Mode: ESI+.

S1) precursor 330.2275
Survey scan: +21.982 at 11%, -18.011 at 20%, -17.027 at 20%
• 74.0966 352 <C4H12N+>
• 88.1120 1000 <C5H14N+>
• 118.8927 341
• 168.0326 340
Which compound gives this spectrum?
Best ion formula, uncertain: C17H32NO5+. RT = 18.2 min CE 30.
Ranked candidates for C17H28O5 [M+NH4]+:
Arteether, CCOC1OC2OC3(C)CCC4C(C)CCC(C1C)C24OO3: 0.26
other: 0.74

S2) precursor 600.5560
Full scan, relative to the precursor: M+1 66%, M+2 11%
• 71.0854 145 <C5H11+>
• 88.1120 319
• 89.0595 542
• 102.1278 229
• 113.0595 580 <C6H9O2+>
• 133.0855 1000
• 173.0802 247 <C8H13O4+>
• 177.1110 154
• 373.4600 149
What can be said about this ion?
Best ion formula, uncertain: C36H74NO5+. RT = 18.2 min CE 30.

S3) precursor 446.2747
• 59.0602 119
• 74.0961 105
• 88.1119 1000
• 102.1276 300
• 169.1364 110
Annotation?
Low-mass fragments fit 102.1276 C6H16N+, 88.1119 C5H14N+, 74.0961 C4H12N+, 59.0602 C2H7N2+. The spectrum may be mixed. RT = 18.2 min CE 30.

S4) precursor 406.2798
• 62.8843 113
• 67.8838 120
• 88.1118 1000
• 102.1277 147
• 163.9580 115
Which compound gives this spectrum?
Candidate ion formulas, none certain: C20H40NO7+ (score 0.61, explains 58%). Low-mass fragments fit 102.1277 C6H16N+, 88.1118 C5H14N+. The spectrum may be mixed. RT = 18.2 min CE 30.

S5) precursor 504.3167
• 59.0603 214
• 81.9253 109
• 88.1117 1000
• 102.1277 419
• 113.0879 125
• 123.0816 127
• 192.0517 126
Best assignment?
Low-mass fragments fit 102.1277 C6H16N+, 88.1117 C5H14N+, 59.0603 C2H7N2+. The spectrum may be mixed. RT = 18.2 min CE 30.

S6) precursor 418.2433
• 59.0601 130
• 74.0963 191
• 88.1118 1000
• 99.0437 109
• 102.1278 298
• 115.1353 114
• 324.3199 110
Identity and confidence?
Candidate ion formulas, none certain: C20H36NO8+ (score 0.88, explains 79%). Low-mass fragments fit 102.1278 C6H16N+, 99.0437 C5H7O2+, 88.1118 C5H14N+, 74.0963 C4H12N+. The spectrum may be mixed. RT = 18.2 min CE 30.

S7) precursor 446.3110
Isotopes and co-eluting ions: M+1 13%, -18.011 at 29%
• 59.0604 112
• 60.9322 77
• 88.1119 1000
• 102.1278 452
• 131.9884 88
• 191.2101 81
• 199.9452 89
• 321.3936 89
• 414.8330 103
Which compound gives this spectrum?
Candidate ion formulas, none certain: C23H44NO7+ (score 0.43, explains 44%). Low-mass fragments fit 102.1278 C6H16N+, 88.1119 C5H14N+, 59.0604 C2H7N2+. RT = 18.2 min CE 30.

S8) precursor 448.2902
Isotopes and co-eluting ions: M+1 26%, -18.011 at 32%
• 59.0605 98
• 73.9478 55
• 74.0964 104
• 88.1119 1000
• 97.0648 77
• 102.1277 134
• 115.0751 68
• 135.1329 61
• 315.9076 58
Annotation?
Candidate ion formulas, none certain: C22H42NO8+ (score 0.75, explains 68%). Under C22H42NO8+: assigned ions: 115.0751 C6H11O2+, 97.0648 C6H9O+. RT = 18.2 min CE 30.

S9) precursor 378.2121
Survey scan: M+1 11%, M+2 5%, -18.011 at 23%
• 50.5707 250
• 51.4512 283
• 51.7148 245
• 58.7223 240
• 74.0962 418
• 81.8256 262
• 88.1120 1000
• 97.0647 256 <C6H9O+>
• 156.3526 297
Identity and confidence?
The ion is C17H32NO8+. A better scan would help confirm this. RT = 18.2 min CE 30.

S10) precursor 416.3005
• 88.1119 1000 <C5H14N+>
• 102.1277 310 <C6H16N+>
• 119.0853 140 <C9H11+>
• 274.2408 115
• 394.8790 118
Annotation?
Best ion formula, uncertain: C22H42NO6+. A better scan would help confirm this. The spectrum may be mixed. RT = 18.2 min CE 30.

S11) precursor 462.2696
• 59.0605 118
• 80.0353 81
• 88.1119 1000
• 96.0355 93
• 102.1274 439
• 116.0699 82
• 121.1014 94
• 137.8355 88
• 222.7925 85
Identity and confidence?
Candidate ion formulas, none certain: C22H40NO9+ (score 0.50, explains 52%). Low-mass fragments fit 121.1014 C9H13+, 102.1274 C6H16N+, 88.1119 C5H14N+, 59.0605 C2H7N2+. The spectrum may be mixed. RT = 18.2 min CE 30.

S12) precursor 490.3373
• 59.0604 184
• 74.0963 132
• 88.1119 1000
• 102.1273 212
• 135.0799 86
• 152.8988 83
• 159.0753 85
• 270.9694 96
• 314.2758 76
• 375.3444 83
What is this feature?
Low-mass fragments fit 135.0799 C9H11O+, 102.1273 C6H16N+, 88.1119 C5H14N+, 74.0963 C4H12N+, 59.0604 C2H7N2+. The spectrum may be mixed. RT = 18.2 min CE 30.

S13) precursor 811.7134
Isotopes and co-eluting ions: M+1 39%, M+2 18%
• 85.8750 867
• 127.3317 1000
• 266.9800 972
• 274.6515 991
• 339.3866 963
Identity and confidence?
Best ion formula, uncertain: C48H95N2O7+. Another ion of the same compound would help confirm this. Much of the strong signal is not assigned to this ion. RT = 18.2 min CE 30.

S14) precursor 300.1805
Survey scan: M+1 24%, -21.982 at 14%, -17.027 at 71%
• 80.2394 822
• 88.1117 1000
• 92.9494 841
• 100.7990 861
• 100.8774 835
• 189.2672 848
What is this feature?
Best ion formula, uncertain: C15H26NO5+. Much of the strong signal is not assigned to this ion. RT = 18.2 min CE 30.

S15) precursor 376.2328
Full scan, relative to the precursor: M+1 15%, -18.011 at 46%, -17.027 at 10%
• 56.0707 124
• 59.0603 138
• 60.0807 121 <C3H10N+>
• 74.0962 148 <C4H12N+>
• 88.1119 1000 <C5H14N+>
• 99.0435 145 <C5H7O2+>
• 315.7248 120
What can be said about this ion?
Best ion formula, uncertain: C18H34NO7+. Another ion of the same compound would help confirm this. RT = 18.2 min CE 30.

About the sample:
Organism or sample type: Caenorhabditis elegans
Acquired on: Thermo Orbitrap ID-X Tribrid
Study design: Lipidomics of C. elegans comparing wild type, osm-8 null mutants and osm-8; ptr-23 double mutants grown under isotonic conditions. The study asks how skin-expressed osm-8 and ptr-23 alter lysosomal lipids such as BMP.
Sample metadata: method: positive mode lipidomics, C18; genotype: osm-8(dr170) mutant; time: day 1 adult; material: whole worms (day 1 adults); medium: NGM plates with OP50, 51 mM NaCl
Study: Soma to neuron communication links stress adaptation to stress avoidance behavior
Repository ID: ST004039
